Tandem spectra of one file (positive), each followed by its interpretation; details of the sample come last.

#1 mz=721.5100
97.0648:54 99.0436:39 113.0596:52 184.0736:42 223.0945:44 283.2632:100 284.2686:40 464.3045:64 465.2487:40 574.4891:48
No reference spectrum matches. No confident formula. Low-mass fragments fit 113.0596 C6H9O2+, 97.0648 C6H9O+. Elutes at 1297 s.

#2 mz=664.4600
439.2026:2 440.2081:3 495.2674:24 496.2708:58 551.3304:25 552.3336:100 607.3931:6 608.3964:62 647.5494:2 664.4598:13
Ion formula probably C42H64O4P+. What was isolated is the M+1 isotope of that ion. Elutes at 1298 s.

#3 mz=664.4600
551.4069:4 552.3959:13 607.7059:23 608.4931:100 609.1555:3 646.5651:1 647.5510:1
Ion formula probably C42H64O4P+. What was isolated is the M+1 isotope of that ion. Elutes at 1299 s.

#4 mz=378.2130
97.0647:69[C6H9O+] 99.0440:100[C5H7O2+] 101.0592:47[C5H9O2+] 111.0797:38[C7H11O+] 113.0602:53[C6H9O2+] 115.0757:64[C6H11O2+] 141.0912:54[C8H13O2+] 276.0083:49 318.0159:59 360.2522:40
Ion formula probably C17H32NO8+. This scan alone may not settle the call. (p = 0.79). Elutes at 1303 s.

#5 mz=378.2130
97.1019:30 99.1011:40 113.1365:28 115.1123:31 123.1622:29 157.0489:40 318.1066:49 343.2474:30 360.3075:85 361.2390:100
Ion formula probably C17H32NO8+. This scan alone may not settle the call. Elutes at 1304 s.

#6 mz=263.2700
104.9924:8 123.0805:1 132.1387:100[C7H18NO+] 146.1547:2 203.1073:1 217.1223:2 217.1600:1 245.1180:1 245.1544:2
Ion formula probably C14H35N2O2+. (p = 0.74). Elutes at 1306 s.

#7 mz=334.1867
95.0856:13[C7H11+] 97.0649:38[C6H9O+] 99.0440:42[C5H7O2+] 101.0598:24[C5H9O2+] 109.0648:14[C7H9O+] 113.0600:21[C6H9O2+] 115.0754:25[C6H11O2+] 131.0701:24[C6H11O3+] 169.0858:13[C9H13O3+] 215.1286:100[C11H19O4+]
Ion formula probably C15H28NO7+. The call may need more than this one scan. (p = 0.81). Elutes at 1307 s.

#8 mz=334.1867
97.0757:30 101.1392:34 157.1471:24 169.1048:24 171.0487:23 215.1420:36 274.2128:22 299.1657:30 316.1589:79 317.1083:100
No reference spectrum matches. No confident formula. Low-mass fragments fit 97.0757 C5H9N2+. Elutes at 1307 s.

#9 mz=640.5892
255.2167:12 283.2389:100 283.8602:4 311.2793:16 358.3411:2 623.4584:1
The ion is C39H78NO5+. This scan alone may not settle the call. Much of the strong signal is not assigned to this ion. Elutes at 1310 s.

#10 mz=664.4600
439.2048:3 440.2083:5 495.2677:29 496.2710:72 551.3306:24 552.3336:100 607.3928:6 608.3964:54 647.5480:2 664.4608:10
Ion formula probably C42H64O4P+. What was isolated is the M+1 isotope of that ion. Elutes at 1310 s.

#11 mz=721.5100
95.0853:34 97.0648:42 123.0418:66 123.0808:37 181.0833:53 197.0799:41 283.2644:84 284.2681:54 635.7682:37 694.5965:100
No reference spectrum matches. No confident formula. Low-mass fragments fit 123.0808 C8H11O+, 97.0648 C6H9O+, 95.0853 C7H11+. Elutes at 1312 s.

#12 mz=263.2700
104.9924:9 123.0804:1 132.1386:100[C7H18NO+] 146.1544:2 245.1175:1 245.1540:2 245.1898:1 245.2272:2
Ion formula probably C14H35N2O2+. (p = 0.74). Elutes at 1314 s.

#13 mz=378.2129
97.0647:77[C6H9O+] 99.0440:100[C5H7O2+] 111.0815:37[C7H11O+] 115.0752:43[C6H11O2+] 123.0805:55[C8H11O+] 141.0918:48[C8H13O2+] 142.0996:29 209.2576:27 276.0080:40 290.2506:27
Ion formula probably C17H32NO8+. This scan alone may not settle the call. (p = 0.70). Elutes at 1316 s.

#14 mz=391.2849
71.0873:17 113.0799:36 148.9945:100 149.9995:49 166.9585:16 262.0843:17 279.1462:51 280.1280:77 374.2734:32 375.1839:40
Ion formula probably C24H39O4+. Much of the strong signal is not assigned to this ion. Elutes at 1319 s.

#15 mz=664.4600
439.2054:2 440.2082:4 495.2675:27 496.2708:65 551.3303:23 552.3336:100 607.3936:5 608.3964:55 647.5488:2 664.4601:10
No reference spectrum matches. Tentative formulas, best first: C41H62NO6+ (score 0.10, explains 64%). Precursor loses C4H8 to 608.3964. Elutes at 1319 s.

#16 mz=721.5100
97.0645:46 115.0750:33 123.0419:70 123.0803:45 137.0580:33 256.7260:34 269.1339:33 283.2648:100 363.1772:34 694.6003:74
Ion formula probably C38H73O12+. Elutes at 1321 s.

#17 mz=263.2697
104.9925:10 121.1015:1 123.0806:1 132.1387:100[C7H18NO+] 146.1548:2 217.1597:1 245.1155:1 245.1537:2 245.2267:1
Ion formula probably C14H35N2O2+. (p = 0.74). Elutes at 1323 s.

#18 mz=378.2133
97.0648:68[C6H9O+] 99.0439:100[C5H7O2+] 101.0594:32[C5H9O2+] 113.0606:31[C6H9O2+] 115.0760:26[C6H11O2+] 123.0812:35[C8H11O+] 141.0909:42[C8H13O2+] 142.0987:38 276.0045:38 318.0210:38
Ion formula probably C17H32NO8+. This scan alone may not settle the call. (p = 0.70). Elutes at 1324 s.

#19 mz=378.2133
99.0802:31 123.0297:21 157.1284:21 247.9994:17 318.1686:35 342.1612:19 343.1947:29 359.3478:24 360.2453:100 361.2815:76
Ion formula probably C17H32NO8+. This scan alone may not settle the call. Elutes at 1325 s.

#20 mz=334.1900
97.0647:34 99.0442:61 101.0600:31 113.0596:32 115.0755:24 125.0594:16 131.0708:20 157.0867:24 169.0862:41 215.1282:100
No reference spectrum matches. No confident formula. Low-mass fragments fit 157.0867 C8H13O3+, 131.0708 C6H11O3+, 115.0755 C6H11O2+, 101.0600 C5H9O2+, 99.0442 C5H7O2+. Elutes at 1329 s.

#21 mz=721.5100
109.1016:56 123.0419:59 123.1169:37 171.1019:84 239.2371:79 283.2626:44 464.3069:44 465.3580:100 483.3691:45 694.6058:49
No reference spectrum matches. No confident formula. Low-mass fragments fit 171.1019 C9H15O3+, 123.1169 C9H15+, 109.1016 C8H13+. Elutes at 1331 s.

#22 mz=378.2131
95.0858:36[C7H11+] 97.0650:70[C6H9O+] 99.0442:100[C5H7O2+] 101.0601:32[C5H9O2+] 109.1011:31[C8H13+] 113.0597:40[C6H9O2+] 115.0748:45[C6H11O2+] 141.0918:33[C8H13O2+] 142.0996:31 318.0146:42
Ion formula probably C17H32NO8+. This scan alone may not settle the call. (p = 0.76). Elutes at 1335 s.

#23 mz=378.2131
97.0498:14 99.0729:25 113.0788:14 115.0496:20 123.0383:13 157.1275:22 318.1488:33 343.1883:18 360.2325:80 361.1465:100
Ion formula probably C17H32NO8+. This scan alone may not settle the call. Elutes at 1336 s.

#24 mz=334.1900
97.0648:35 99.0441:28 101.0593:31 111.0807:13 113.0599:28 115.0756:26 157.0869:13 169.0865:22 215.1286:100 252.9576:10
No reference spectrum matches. No confident formula. Low-mass fragments fit 169.0865 C9H13O3+, 115.0756 C6H11O2+, 113.0599 C6H9O2+, 111.0807 C7H11O+, 99.0441 C5H7O2+, 97.0648 C6H9O+. Elutes at 1338 s.

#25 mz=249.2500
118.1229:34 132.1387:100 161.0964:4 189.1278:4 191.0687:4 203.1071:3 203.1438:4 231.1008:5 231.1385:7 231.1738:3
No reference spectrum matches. No confident formula. Elutes at 1340 s.

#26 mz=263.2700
104.9925:8 132.1386:100[C7H18NO+] 146.1543:2 245.1167:1 245.1535:2 245.2264:2
Ion formula probably C14H35N2O2+. (p = 0.74). Elutes at 1344 s.

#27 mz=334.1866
97.0649:26[C6H9O+] 99.0442:22[C5H7O2+] 101.0599:16[C5H9O2+] 113.0595:21[C6H9O2+] 115.0751:9[C6H11O2+] 131.0703:13[C6H11O3+] 157.0858:9[C8H13O3+] 169.0866:17[C9H13O3+] 215.1285:100[C11H19O4+] 241.2731:12
Ion formula probably C15H28NO7+. The call may need more than this one scan. (p = 0.81). Elutes at 1348 s.

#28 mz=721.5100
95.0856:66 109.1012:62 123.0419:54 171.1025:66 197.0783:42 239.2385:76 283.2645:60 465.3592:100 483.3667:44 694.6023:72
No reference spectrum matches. No confident formula. Low-mass fragments fit 171.1025 C9H15O3+, 109.1012 C8H13+, 95.0856 C7H11+. Elutes at 1349 s.

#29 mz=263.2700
104.9925:9 123.0815:1 132.1387:100[C7H18NO+] 146.1546:2 217.1592:1 245.1154:1 245.1550:2 245.2275:1
Ion formula probably C14H35N2O2+. (p = 0.74). Elutes at 1353 s.

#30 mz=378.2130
95.0857:39[C7H11+] 97.0643:62[C6H9O+] 99.0441:100[C5H7O2+] 101.0599:68[C5H9O2+] 115.0758:52[C6H11O2+] 141.0917:31[C8H13O2+] 157.0890:31[C11H11N+•] 318.0203:46 318.2141:34 360.1105:32
Ion formula probably C17H32NO8+. This scan alone may not settle the call. (p = 0.75). Elutes at 1354 s.

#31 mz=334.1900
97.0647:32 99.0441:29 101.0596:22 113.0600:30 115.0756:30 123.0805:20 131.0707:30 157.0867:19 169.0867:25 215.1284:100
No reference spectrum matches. No confident formula. Low-mass fragments fit 169.0867 C9H13O3+, 157.0867 C8H13O3+, 131.0707 C6H11O3+, 123.0805 C8H11O+, 115.0756 C6H11O2+, 113.0600 C6H9O2+, 101.0596 C5H9O2+, 99.0441 C5H7O2+. Elutes at 1358 s.

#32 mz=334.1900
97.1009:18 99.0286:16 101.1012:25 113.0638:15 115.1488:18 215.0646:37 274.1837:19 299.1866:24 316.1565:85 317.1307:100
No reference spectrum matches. No confident formula. Low-mass fragments fit 115.1488 C8H19+, 97.1009 C7H13+. Elutes at 1359 s.

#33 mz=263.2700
104.9924:10 132.1387:100[C7H18NO+] 146.1544:2 245.1196:1 245.1549:2 245.2266:1
Ion formula probably C14H35N2O2+. (p = 0.74). Elutes at 1362 s.

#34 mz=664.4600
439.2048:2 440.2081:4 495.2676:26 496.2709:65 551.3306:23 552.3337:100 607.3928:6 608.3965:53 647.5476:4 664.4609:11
Ion formula probably C42H64O4P+. What was isolated is the M+1 isotope of that ion. Elutes at 1363 s.

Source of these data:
MS platform: LTQ Velos ETD
Run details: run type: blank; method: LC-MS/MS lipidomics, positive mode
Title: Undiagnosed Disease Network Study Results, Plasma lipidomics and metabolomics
